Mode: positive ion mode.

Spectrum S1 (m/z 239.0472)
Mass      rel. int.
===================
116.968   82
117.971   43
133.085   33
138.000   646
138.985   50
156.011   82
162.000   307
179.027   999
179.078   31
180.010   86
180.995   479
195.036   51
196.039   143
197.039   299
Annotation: Precursor loses C2H4O2 to 179.027. Candidate ion formulas, none certain: C10H11N2O3S+ (60% of fragment height). Top candidate: [M+H]+ of C10H10N2O3S. If C10H11N2O3S+: main product ions: 180.995 C8H5O3S+, 180.010 C8H6NO2S+, 179.027 C8H7N2OS+, 156.011 C6H6NO2S+, 138.000 C6H4NOS+. RT = 89.2 min

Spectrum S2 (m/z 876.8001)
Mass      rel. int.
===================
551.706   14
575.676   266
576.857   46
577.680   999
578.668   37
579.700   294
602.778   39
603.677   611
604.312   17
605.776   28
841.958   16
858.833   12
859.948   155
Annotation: Tentative composition C55H106NO6+. A better scan would help confirm this. RT = 89.7 min

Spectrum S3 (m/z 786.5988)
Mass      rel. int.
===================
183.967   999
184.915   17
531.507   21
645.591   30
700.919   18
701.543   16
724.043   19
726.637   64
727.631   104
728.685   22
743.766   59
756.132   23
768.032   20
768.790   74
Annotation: Tentative composition C44H85NO8P+. Much of the strong signal is not assigned to this ion. RT = 90.0 min

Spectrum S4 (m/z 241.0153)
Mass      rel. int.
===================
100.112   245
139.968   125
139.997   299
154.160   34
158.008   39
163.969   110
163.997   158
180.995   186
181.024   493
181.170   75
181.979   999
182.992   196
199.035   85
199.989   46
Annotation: Reads as calcium adduct ion (CaC4H13N2O5S+). RT = 90.0 min

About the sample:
Organism or sample type: Papio anubis
Instrument: LTQ Orbitrap Velos (Thermo Scientific)
Run details: material: fetal cardiac tissue
Project: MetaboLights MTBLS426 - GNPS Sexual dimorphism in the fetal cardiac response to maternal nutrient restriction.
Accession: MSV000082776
